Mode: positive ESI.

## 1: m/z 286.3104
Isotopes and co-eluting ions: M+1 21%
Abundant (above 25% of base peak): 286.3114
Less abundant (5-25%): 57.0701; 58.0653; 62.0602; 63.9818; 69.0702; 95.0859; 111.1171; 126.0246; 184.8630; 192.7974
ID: Best ion formula, uncertain: C18H40NO+. Elutes at 10.3 min. CE 35.
Fragment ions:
- m/z 57.0701 C4H9+
- m/z 58.0653 C3H8N+
- m/z 62.0602 C2H8NO+
- m/z 69.0702 C5H9+
- m/z 95.0859 C7H11+
- m/z 111.1171 C8H15+
- m/z 286.3114 C18H40NO+ (precursor)

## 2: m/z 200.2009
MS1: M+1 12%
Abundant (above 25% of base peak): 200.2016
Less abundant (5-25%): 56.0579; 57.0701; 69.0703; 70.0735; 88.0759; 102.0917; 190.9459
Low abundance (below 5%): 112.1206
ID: [M+H]+ of C12H25NO; probably Dodecanamide, CCCCCCCCCCCC(N)=O or a near isomer. Elutes at 10.3 min. CE 35.
Candidates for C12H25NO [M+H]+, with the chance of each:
- Dodecanamide, CCCCCCCCCCCC(N)=O (73%)
- none of these (27%)
Fragment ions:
- m/z 57.0701 C4H9+
- m/z 69.0703 C5H9+
- m/z 88.0759 C4H10NO+
- m/z 102.0917 C5H12NO+ (loss of C7H14)
- m/z 200.2016 C12H26NO+ (precursor)

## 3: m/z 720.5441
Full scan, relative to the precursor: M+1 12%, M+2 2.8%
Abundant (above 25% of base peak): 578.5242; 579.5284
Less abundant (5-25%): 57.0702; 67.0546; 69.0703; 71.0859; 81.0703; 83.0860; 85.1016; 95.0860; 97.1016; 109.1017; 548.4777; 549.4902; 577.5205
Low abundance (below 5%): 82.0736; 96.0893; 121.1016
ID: Neutral losses: C2H8NO4P to 579.5284. By mass alone: 109.1017 C8H13+, 97.1016 C7H13+, 95.0860 C7H11+, 85.1016 C6H13+, 83.0860 C6H11+, 81.0703 C6H9+, 71.0859 C5H11+, 69.0703 C5H9+, 67.0546 C5H7+, 57.0702 C4H9+. Elutes at 10.3 min. CE 35.

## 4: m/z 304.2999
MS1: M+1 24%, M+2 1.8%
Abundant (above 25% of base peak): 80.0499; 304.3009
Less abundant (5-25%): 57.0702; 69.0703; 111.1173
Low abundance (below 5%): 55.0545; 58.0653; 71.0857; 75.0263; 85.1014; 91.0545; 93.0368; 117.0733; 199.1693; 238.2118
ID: [M]+ of C21H38N; probably Cetylpyridinium, CCCCCCCCCCCCCCCC[n+]1ccccc1 or a near isomer. Class: Pyridines and derivatives. Elutes at 10.3 min. CE 35.
Candidates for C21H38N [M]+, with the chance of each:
- Cetylpyridinium, CCCCCCCCCCCCCCCC[n+]1ccccc1 (81%)
- Benzododecinium, CCCCCCCCCCCC[N+](C)(C)Cc1ccccc1 (3%)
- none of these (16%)
Fragment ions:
- m/z 57.0702 C4H9+
- m/z 69.0703 C5H9+
- m/z 71.0857 C5H11+
- m/z 80.0499 C5H6N+
- m/z 91.0545 C7H7+
- m/z 111.1173 C8H15+
- m/z 304.3009 C21H38N+ (precursor)

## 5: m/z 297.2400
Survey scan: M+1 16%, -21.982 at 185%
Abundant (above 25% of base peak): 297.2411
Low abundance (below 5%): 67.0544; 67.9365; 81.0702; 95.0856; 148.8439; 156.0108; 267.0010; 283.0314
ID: Reads as siloxane background ion. This scan alone may not settle the call. Elutes at 10.3 min. CE 35.

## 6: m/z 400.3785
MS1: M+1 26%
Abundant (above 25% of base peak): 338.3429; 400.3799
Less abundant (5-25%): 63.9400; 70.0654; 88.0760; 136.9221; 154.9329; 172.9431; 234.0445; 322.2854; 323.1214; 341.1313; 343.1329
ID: Best ion formula, uncertain: C24H50NO3+. This scan alone may not settle the call. Elutes at 10.3 min. CE 35.

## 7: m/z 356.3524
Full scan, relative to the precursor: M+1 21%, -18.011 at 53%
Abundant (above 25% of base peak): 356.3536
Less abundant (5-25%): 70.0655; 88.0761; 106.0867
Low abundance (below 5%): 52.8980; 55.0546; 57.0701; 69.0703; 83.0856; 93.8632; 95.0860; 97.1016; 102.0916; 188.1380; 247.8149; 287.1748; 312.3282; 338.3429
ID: [M+H]+ of C22H45NO2; probably n-oleyldiethanolamine, CCCCCCCCC=CCCCCCCCCN(CCO)CCO or a near isomer. Elutes at 10.3 min. CE 35.
Candidates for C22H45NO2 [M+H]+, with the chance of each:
- n-oleyldiethanolamine, CCCCCCCCC=CCCCCCCCCN(CCO)CCO (72%)
- none of these (28%)
Fragment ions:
- m/z 55.0546 C4H7+
- m/z 57.0701 C4H9+
- m/z 69.0703 C5H9+
- m/z 70.0655 C4H8N+
- m/z 83.0856 C6H11+
- m/z 88.0761 C4H10NO+
- m/z 95.0860 C7H11+
- m/z 97.1016 C7H13+
- m/z 102.0916 C5H12NO+
- m/z 106.0867 C4H12NO2+
- m/z 312.3282 C20H42NO+ (loss of C2H4O)
- m/z 338.3429 C22H44NO+ (loss of H2O)
- m/z 356.3536 C22H46NO2+ (precursor)

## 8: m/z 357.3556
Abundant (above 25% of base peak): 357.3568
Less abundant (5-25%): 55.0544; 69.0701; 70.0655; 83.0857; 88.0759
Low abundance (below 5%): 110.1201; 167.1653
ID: Tentatively n-oleyldiethanolamine, CCCCCCCCC=CCCCCCCCCN(CCO)CCO or a related isomer (C22H45NO2, [M+H]+). The selected precursor is its M+1 isotope peak. The spectrum may be mixed. Elutes at 10.3 min. CE 35.

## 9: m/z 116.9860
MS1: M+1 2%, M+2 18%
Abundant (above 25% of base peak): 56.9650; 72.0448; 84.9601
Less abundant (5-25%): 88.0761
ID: Reads as inorganic or metal-containing ion. This scan alone may not settle the call. Elutes at 10.3 min. CE 35.

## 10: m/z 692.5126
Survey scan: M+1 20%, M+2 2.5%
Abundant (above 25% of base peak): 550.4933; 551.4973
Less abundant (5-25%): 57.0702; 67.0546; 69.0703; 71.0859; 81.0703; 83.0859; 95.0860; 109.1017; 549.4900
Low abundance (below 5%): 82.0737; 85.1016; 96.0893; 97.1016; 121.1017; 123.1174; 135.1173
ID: By mass alone: 109.1017 C8H13+, 95.0860 C7H11+, 83.0859 C6H11+, 81.0703 C6H9+, 71.0859 C5H11+, 69.0703 C5H9+, 67.0546 C5H7+, 57.0702 C4H9+. Elutes at 10.3 min. CE 35.

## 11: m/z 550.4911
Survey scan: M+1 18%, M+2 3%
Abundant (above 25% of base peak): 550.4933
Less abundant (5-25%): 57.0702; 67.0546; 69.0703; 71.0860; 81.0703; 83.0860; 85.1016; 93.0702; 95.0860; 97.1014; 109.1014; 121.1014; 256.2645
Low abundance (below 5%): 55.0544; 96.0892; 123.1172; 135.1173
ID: The ion is C35H65O4+. Class: Glycerolipids. The selected precursor is its M+1 isotope peak. Elutes at 10.3 min. CE 35.

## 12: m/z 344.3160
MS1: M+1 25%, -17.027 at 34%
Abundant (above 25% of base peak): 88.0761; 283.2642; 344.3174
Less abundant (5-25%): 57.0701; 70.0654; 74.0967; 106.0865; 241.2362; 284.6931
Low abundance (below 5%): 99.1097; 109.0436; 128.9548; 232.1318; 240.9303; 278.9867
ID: Tentatively N,N-bis(2-hydroxyethyl)hexadecanamide, CCCCCCCCCCCCCCCC(=O)N(CCO)CCO or a related isomer (C20H41NO3, [M+H]+). Class: Fatty Acyls. Elutes at 10.3 min. CE 35.
Candidates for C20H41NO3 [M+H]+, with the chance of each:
- N,N-bis(2-hydroxyethyl)hexadecanamide, CCCCCCCCCCCCCCCC(=O)N(CCO)CCO (63%)
- 2-(2-hydroxyethylamino)ethyl hexadecanoate, CCCCCCCCCCCCCCCC(=O)OCCNCCO (in silico) (4%)
- none of these (33%)
Fragment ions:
- m/z 57.0701 C4H9+
- m/z 70.0654 C4H8N+
- m/z 74.0967 C4H12N+
- m/z 88.0761 C4H10NO+
- m/z 106.0865 C4H12NO2+
- m/z 283.2642 C18H35O2+ (loss of C2H7NO)
- m/z 344.3174 C20H42NO3+ (precursor)

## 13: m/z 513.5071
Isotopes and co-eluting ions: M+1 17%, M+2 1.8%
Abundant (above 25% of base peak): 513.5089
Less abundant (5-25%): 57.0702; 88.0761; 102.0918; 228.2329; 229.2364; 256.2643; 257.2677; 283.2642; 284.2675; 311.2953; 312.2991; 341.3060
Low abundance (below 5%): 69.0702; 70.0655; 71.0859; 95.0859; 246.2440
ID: The ion is C32H66NO3+. The selected precursor is its M+1 isotope peak. Elutes at 10.3 min. CE 35.

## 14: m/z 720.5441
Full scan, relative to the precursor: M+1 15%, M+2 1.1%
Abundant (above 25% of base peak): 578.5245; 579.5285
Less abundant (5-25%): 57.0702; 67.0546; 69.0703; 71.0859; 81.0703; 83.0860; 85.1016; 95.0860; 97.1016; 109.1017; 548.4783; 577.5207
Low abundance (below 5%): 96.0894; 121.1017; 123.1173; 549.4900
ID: Neutral losses: C2H8NO4P to 579.5285. By mass alone: 109.1017 C8H13+, 97.1016 C7H13+, 95.0860 C7H11+, 85.1016 C6H13+, 83.0860 C6H11+, 81.0703 C6H9+, 71.0859 C5H11+, 69.0703 C5H9+, 67.0546 C5H7+, 57.0702 C4H9+. Elutes at 10.3 min. CE 35.

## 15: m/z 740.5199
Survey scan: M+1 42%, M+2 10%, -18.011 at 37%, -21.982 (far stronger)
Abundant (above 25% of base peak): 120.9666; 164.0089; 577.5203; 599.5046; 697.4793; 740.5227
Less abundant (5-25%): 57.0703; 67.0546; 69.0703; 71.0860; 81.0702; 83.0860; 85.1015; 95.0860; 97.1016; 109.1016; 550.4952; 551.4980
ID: Ion C39H76NNaO8P+, likely [M+Na]+ of C39H76NO8P; structure open. Class: Glycerophospholipids. Elutes at 10.3 min. CE 35.
Fragment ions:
- m/z 57.0703 C4H9+
- m/z 67.0546 C5H7+
- m/z 69.0703 C5H9+
- m/z 71.0860 C5H11+
- m/z 81.0702 C6H9+
- m/z 83.0860 C6H11+
- m/z 85.1015 C6H13+
- m/z 95.0860 C7H11+
- m/z 97.1016 C7H13+
- m/z 109.1016 C8H13+
- m/z 164.0089 C2H8NNaO4P+
- m/z 599.5046 C37H68NaO4+
- m/z 697.4793 C37H71NaO8P+ (loss of C2H5N)
- m/z 740.5227 C39H76NNaO8P+ (precursor)

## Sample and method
Sample origin: Vibrio cholerae
Mass spectrometer: Thermo Fusion Orbitrap
Method: rp pos
Material: bacterial cells
Strain: N16961 background
Sample: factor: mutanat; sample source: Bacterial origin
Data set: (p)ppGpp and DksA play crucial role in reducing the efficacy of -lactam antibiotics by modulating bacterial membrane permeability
